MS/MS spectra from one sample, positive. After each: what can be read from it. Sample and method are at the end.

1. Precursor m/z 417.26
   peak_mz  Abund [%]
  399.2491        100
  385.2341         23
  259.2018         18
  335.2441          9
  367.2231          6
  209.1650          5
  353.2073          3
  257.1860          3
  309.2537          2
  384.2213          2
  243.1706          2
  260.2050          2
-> Unassigned. RT 49.2 min.

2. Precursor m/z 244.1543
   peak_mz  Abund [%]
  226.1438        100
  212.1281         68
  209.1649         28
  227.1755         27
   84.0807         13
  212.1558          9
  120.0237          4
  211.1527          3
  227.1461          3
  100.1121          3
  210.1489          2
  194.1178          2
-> Fragments with one fitting formula: 84.0807 C5H10N+. RT 49.7 min.

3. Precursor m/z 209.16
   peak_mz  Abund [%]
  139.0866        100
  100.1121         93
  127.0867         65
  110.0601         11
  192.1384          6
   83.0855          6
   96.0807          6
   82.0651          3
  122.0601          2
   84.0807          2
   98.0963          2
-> Unassigned. RT 49.8 min.

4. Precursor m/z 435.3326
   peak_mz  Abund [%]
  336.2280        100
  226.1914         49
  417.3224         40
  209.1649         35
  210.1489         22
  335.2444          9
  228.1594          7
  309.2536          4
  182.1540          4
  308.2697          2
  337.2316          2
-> Not annotated. RT 49.9 min.

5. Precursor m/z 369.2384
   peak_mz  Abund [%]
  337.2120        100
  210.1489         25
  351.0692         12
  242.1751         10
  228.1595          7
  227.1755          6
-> Unknown. RT 49.9 min.

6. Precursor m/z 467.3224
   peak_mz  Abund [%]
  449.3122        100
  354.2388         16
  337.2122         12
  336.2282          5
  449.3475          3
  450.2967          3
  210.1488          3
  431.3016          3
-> Unassigned. RT 50.0 min.

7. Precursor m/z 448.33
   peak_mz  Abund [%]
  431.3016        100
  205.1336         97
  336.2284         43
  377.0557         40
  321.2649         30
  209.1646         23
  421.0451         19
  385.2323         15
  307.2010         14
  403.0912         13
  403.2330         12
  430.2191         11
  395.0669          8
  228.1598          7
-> No confident match or formula. RT 50.3 min.

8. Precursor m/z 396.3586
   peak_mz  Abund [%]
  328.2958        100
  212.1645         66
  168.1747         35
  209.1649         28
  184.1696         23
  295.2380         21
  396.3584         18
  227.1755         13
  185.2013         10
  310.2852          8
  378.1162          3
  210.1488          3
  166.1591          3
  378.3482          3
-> Fragments with one fitting formula: 168.1747 C11H22N+. RT 50.6 min.

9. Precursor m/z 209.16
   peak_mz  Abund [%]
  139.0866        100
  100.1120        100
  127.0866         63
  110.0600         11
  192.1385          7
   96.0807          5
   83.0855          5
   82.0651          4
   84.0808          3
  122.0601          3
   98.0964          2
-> No annotation. RT 50.9 min.

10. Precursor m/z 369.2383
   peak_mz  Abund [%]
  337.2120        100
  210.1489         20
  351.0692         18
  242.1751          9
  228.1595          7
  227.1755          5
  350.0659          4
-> Unknown. RT 51.0 min.

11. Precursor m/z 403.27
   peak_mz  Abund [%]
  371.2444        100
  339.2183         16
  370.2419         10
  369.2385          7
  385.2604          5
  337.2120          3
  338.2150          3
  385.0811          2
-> Tentative composition C20H37N2O6+. What was isolated is the M+2 isotope of that ion. RT 51.1 min.

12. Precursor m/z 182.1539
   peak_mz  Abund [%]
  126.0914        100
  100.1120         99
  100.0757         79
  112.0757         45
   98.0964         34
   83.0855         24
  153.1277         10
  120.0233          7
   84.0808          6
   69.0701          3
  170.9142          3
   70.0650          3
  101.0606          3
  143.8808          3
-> Fragments with one fitting formula: 100.1120 C6H14N+, 98.0964 C6H12N+, 84.0808 C5H10N+, 83.0855 C6H11+. RT 51.1 min.

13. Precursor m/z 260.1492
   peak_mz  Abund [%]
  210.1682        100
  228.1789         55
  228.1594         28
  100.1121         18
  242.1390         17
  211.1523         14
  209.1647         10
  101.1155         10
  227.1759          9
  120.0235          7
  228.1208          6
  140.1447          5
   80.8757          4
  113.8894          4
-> Fragments with one fitting formula: 100.1121 C6H14N+. RT 51.9 min.

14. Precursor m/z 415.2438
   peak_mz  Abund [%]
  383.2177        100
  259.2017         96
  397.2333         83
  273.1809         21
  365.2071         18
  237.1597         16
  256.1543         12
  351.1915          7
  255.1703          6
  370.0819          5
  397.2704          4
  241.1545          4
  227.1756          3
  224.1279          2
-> No confident match or formula. RT 51.9 min.

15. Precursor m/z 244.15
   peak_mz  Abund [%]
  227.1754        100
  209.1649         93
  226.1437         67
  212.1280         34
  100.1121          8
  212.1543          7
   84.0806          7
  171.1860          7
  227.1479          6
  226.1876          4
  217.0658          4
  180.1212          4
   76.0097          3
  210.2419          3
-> Fragments with one fitting formula: 100.1121 C6H14N+. RT 51.9 min.

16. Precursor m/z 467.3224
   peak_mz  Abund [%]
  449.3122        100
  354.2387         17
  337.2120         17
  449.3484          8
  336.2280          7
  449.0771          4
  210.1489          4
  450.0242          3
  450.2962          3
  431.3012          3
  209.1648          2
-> Unknown. RT 52.0 min.

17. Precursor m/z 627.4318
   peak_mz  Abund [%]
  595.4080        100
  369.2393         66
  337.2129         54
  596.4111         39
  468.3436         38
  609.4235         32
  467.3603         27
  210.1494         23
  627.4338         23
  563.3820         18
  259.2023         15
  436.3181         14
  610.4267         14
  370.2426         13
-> No confident match or formula. RT 52.1 min.

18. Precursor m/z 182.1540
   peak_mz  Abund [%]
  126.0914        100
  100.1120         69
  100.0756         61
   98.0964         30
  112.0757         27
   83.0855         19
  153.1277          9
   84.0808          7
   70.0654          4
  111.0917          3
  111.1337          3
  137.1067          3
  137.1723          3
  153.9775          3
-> Fragments with one fitting formula: 153.1277 C10H17O+, 100.1120 C6H14N+, 98.0964 C6H12N+, 84.0808 C5H10N+, 83.0855 C6H11+. RT 52.4 min.

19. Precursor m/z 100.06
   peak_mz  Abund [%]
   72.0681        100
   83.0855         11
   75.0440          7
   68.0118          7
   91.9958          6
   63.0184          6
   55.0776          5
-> Unassigned. RT 52.6 min.

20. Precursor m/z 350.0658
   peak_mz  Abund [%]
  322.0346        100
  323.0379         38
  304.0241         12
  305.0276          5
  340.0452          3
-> No annotation. RT 53.2 min.

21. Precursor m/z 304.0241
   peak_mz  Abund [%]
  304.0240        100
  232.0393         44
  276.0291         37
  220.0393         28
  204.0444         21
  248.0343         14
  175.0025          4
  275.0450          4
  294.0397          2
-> Reads as metal adduct ion. RT 53.3 min.

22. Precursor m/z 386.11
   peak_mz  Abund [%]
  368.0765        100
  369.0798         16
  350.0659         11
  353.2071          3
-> Not annotated. RT 53.4 min.

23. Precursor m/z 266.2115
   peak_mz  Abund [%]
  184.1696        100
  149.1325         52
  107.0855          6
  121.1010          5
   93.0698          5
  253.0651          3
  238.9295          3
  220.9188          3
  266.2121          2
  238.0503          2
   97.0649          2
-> Fragments with one fitting formula: 149.1325 C11H17+, 121.1010 C9H13+, 107.0855 C8H11+. RT 53.5 min.

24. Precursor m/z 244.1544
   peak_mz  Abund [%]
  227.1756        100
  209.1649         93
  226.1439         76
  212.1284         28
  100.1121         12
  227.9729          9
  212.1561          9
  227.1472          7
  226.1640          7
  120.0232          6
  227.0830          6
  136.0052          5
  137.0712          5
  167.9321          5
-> Fragments with one fitting formula: 100.1121 C6H14N+. RT 53.5 min.

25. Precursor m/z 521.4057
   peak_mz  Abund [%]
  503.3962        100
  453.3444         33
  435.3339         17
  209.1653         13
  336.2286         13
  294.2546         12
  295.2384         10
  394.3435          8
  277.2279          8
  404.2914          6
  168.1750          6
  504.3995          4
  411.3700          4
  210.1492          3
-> Fragments with one fitting formula: 168.1750 C11H22N+. RT 53.8 min.

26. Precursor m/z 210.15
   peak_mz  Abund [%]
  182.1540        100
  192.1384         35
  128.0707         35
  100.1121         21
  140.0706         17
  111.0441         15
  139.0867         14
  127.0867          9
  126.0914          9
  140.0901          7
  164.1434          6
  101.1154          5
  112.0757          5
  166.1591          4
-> Fragments with one fitting formula: 164.1434 C11H18N+, 100.1121 C6H14N+. RT 54.2 min.

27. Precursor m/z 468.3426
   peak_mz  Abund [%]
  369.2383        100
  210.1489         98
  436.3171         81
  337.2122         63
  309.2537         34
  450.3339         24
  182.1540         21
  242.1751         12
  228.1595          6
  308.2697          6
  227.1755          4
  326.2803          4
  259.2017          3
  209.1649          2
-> Unassigned. RT 54.3 min.

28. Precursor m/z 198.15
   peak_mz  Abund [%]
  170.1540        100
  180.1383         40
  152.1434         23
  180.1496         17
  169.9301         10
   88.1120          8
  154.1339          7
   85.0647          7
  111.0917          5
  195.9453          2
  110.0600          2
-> Fragments with one fitting formula: 152.1434 C10H18N+, 88.1120 C5H14N+. RT 54.5 min.

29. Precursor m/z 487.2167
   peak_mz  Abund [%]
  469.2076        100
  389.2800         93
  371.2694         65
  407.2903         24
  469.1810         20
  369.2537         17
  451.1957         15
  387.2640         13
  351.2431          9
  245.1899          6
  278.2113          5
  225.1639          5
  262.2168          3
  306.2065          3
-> Unknown. RT 55.1 min.

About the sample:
Source given for the study: environmental samples
Mass spectrometer: LTQ Orbitrap Velos Pro
Preparation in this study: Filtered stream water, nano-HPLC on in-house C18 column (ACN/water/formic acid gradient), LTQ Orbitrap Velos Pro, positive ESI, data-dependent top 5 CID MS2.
Material: stream water
Microcosm type: biotic
Setting: Laurel stream
Treatment: DBNPA biocide
Health: hydraulic fracturing impacted
Time: day 7
Data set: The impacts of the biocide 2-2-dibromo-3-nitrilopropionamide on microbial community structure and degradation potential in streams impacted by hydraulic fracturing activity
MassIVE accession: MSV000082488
